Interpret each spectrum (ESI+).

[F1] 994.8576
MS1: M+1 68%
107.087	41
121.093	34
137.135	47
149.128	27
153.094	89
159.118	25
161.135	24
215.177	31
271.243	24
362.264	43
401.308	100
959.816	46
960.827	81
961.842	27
By mass alone: 159.118 C12H15+, 149.128 C6H17N2O2+. No confident formula. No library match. RT 8.6 min. CE 20.

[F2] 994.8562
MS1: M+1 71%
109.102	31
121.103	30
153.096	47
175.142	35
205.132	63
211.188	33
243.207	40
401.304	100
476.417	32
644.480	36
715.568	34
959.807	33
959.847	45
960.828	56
By mass alone: 109.102 C8H13+. No confident formula. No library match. RT 8.6 min. CE 20.

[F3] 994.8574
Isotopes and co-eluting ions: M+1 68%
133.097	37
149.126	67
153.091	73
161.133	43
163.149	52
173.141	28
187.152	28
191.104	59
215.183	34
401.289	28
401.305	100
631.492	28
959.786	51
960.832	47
By mass alone: 163.149 C12H19+, 161.133 C12H17+. No confident formula. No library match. RT 8.6 min. CE 20.

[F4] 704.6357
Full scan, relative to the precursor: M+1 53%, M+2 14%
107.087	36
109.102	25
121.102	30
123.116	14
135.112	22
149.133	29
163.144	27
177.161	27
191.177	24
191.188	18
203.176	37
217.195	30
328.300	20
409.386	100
Tentative composition C48H82NO2+. This scan alone may not settle the call. RT 8.7 min. CE 20.

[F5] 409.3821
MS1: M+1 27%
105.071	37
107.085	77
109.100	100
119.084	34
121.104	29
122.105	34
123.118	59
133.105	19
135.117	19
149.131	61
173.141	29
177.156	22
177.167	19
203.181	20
Tentative composition C30H49+. Possibly formed in the source. RT 8.7 min. CE 20.

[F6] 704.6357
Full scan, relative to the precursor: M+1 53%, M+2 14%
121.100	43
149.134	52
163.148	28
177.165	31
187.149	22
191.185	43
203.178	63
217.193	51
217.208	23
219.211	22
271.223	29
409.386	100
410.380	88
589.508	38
Tentative composition C48H82NO2+. This scan alone may not settle the call. RT 8.7 min. CE 20.

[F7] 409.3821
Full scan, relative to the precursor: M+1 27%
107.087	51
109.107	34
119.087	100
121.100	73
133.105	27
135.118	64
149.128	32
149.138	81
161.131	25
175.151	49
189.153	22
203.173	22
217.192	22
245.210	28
Tentative composition C30H49+. Possibly formed in the source. Some main peaks are unassigned, so the spectrum may be mixed. RT 8.7 min. CE 20.

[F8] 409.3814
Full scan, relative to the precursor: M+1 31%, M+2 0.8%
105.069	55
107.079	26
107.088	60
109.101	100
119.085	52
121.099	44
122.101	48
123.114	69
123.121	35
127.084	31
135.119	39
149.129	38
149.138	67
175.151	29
Ion formula C30H49+; adduct and structure open. Possibly formed in the source. Some main peaks are unassigned, so the spectrum may be mixed. RT 8.7 min. CE 20.

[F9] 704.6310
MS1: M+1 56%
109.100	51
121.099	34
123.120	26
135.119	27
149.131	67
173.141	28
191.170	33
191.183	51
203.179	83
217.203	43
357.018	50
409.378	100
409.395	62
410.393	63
Tentative composition C48H82NO2+. RT 8.7 min. CE 20.

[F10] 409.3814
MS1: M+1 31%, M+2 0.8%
105.068	22
107.086	76	C8H11+
109.102	100	C8H13+
119.088	39
121.101	76
123.117	20	C9H15+
133.104	40
135.116	40
137.138	21
147.118	73
149.131	23
191.184	29
203.178	28
218.202	23	C16H26+•
Ion formula C30H49+; adduct and structure open. This scan alone may not settle the call. Confidence 0.93. RT 8.7 min. CE 20.
Candidates for C30H48 [M+H]+, with the chance of each: 0.06 CC(C)=C1CCC2(C)C1CCC1(C)C2CC=C2C3CC(C)(C)CCC3(C)CCC21C; 0.06 CC(C)C1=C2CCC3(C)C(CC=C4C5CC(C)(C)CCC5(C)CCC43C)C2(C)CC1; 0.88 none of these

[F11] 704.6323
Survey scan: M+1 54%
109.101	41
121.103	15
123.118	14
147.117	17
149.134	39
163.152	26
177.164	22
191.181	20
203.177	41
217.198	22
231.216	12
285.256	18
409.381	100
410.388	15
Ion formula C48H82NO2+; adduct and structure open. This scan alone may not settle the call. RT 8.7 min. CE 20.

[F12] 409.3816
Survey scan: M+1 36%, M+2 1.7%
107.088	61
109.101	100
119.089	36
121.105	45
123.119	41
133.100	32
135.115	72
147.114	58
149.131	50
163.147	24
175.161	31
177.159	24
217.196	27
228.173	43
Tentative composition C30H49+. Possibly formed in the source. Some main peaks are unassigned, so the spectrum may be mixed. RT 8.7 min. CE 20.

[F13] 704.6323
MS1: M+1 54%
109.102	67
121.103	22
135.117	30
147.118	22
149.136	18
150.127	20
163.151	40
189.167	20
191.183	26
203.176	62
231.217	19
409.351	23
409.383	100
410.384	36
Ion formula C48H82NO2+; adduct and structure open. This scan alone may not settle the call. Some main peaks are unassigned, so the spectrum may be mixed. RT 8.7 min. CE 20.

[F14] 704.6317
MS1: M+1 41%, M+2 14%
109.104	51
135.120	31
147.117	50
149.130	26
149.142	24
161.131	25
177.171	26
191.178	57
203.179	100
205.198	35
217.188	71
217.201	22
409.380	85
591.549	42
Likely formula C48H78O2 ([M+NH4]+, ion C48H82NO2+). RT 8.7 min. CE 20.

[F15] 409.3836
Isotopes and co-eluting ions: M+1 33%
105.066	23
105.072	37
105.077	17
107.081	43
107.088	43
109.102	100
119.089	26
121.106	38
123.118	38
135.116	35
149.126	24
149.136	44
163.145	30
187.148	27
Ion formula C30H49+; adduct and structure open. This scan alone may not settle the call. Some main peaks are unassigned, so the spectrum may be mixed. RT 8.7 min. CE 20.

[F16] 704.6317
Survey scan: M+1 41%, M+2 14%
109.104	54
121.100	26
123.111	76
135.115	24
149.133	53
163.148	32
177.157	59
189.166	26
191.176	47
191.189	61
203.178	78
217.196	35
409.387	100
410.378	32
Tentative composition C48H82NO2+. Some main peaks are unassigned, so the spectrum may be mixed. RT 8.7 min. CE 20.

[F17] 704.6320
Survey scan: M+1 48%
109.103	56
123.120	16
161.132	22	C12H17+
163.155	31
177.165	27	C13H21+
191.179	55	C14H23+
203.179	48	C15H23+
203.187	19
204.189	15
205.197	19	C15H25+
217.196	55	C16H25+
299.260	16	C21H33N+•
409.381	100	C30H49+
410.384	29
Likely formula C48H78O2 ([M+NH4]+, ion C48H82NO2+). Confidence 0.87. RT 8.7 min. CE 20.
Candidates for C48H78O2 [M+NH4]+, with the chance of each: 0.06 CCC=CCC=CCC=CCCCCCCCC(=O)OC1CCC2(C)C(CCC3(C)C2CC=C2C4C(C)C(C)CCC4(C)CCC23C)C1(C)C; 0.04 CCCCCC=CCC=CCC=CCCCCC(=O)OC1CCC2(C)C3=C(CCC2C1(C)C)C1(C)CCC(C(C)CCC=C(C)C)C1(C)CC3; 0.90 none of these

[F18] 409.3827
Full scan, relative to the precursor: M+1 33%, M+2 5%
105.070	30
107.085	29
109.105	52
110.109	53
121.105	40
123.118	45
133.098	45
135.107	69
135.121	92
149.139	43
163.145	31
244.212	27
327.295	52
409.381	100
Ion formula C30H49+; adduct and structure open. This scan alone may not settle the call. Some main peaks are unassigned, so the spectrum may be mixed. RT 8.7 min. CE 20.

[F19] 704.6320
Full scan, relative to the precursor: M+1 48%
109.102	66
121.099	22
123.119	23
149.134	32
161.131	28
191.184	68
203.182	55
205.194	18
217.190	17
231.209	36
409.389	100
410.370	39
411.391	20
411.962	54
Tentative composition C48H82NO2+. Some main peaks are unassigned, so the spectrum may be mixed. RT 8.7 min. CE 20.

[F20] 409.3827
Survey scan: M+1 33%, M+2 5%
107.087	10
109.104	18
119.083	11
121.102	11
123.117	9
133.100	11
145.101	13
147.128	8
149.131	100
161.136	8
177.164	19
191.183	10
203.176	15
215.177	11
Tentative composition C30H49+. Possibly formed in the source. Some main peaks are unassigned, so the spectrum may be mixed. RT 8.7 min. CE 20.

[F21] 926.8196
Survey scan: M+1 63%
261.217	11
317.232	8	C17H33O5+
487.438	9	C29H59O5+
597.490	100	C39H65O4+
598.487	40	C38H64NO4+
599.507	9	C39H67O4+
629.558	73
630.534	13
630.564	16
631.565	87	C41H75O4+
632.562	84	C40H74NO4+
909.798	14
910.774	8
926.813	73	precursor
Ion formula C59H108NO6+; adduct and structure open. Class: Glycerolipids. This scan alone may not settle the call. Confidence 0.95. RT 8.8 min. CE 20.

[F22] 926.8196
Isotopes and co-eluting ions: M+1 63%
123.110	9
261.231	13
597.489	78	C39H65O4+
598.477	30
598.505	35	C35H68NO6+
629.528	20
629.552	54	C41H73O4+
630.554	33	C41H74O4+•
631.556	100	C40H73NO4+•
632.549	11
632.577	38	C41H76O4+•
909.793	44	C59H105O6+ loss of NH3
910.812	12
926.812	49	precursor
Ion formula C59H108NO6+; adduct and structure open. Class: Glycerolipids. This scan alone may not settle the call. Confidence 0.94. RT 8.8 min. CE 20.

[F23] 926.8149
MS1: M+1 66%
161.105	12
261.221	10	C18H29O+
597.482	100
598.459	13	C38H62O5+•
598.501	28	C35H68NO6+
629.552	90	C41H73O4+
630.557	29
631.557	80	C40H73NO4+•
631.581	31
632.544	14
632.572	42	C41H76O4+•
633.605	23
909.795	18	C59H105O6+ loss of NH3
926.805	29
Ion formula C59H108NO6+; adduct and structure open. Class: Glycerolipids. Confidence 0.99. RT 8.8 min. CE 20.

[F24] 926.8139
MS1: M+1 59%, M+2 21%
261.204	15
597.473	54	C38H63NO4+•
597.499	64
598.486	33	C38H64NO4+
598.505	16
629.543	100
630.558	48	C41H74O4+•
631.540	23
631.568	50	C41H75O4+
631.593	16	C41H77NO3+•
632.576	43	C41H76O4+•
909.790	19	C59H105O6+ loss of NH3
910.796	13	C59H106O6+•
926.812	41	precursor
Ion formula C59H108NO6+; adduct and structure open. Class: Glycerolipids. This scan alone may not settle the call. Confidence 0.97. RT 8.8 min. CE 20.

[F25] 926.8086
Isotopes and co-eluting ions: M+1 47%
149.133	12	C11H17+
261.200	16
263.226	25	C17H29NO+•
597.469	100
598.472	14
598.497	26	C39H66O4+•
629.535	28	C40H71NO4+•
629.562	53
630.545	45	C40H72NO4+
631.569	87	C41H75O4+
632.575	19
909.774	21
910.799	10
926.822	60	precursor
Tentative composition C59H108NO6+. Confidence 0.75. RT 8.8 min. CE 20.

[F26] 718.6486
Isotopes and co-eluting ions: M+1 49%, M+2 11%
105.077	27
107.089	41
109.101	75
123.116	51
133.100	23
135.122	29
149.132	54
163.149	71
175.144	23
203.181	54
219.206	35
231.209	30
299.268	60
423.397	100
Likely the lipid CE 22:4 (C49H80O2, [M+NH4]+). RT 8.9 min. CE 20.

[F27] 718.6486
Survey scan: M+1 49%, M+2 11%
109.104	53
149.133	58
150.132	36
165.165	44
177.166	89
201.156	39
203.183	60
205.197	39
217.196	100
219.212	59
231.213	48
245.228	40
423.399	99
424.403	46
Tentative composition C49H84NO2+. Some main peaks are unassigned, so the spectrum may be mixed. RT 8.9 min. CE 20.

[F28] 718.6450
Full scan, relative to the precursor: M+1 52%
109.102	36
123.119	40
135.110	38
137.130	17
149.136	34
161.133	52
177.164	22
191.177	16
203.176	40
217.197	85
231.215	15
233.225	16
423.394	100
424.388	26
Tentative composition C49H84NO2+. Some main peaks are unassigned, so the spectrum may be mixed. RT 8.9 min. CE 20.

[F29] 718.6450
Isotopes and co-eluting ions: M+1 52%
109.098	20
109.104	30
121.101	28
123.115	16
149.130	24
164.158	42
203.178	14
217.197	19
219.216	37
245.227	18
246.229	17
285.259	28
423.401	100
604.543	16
Tentative composition C49H84NO2+. Some main peaks are unassigned, so the spectrum may be mixed. RT 8.9 min. CE 20.

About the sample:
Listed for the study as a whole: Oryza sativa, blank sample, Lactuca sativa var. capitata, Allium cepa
Mass spectrometer: Waters Xevo G2 Q-Tof
Sample metadata: organism: Allium fistulosum; tissue: leaf, stem; cultivar: Kujou futonegi; growth med: soil (promix and vermiculite)
Dataset: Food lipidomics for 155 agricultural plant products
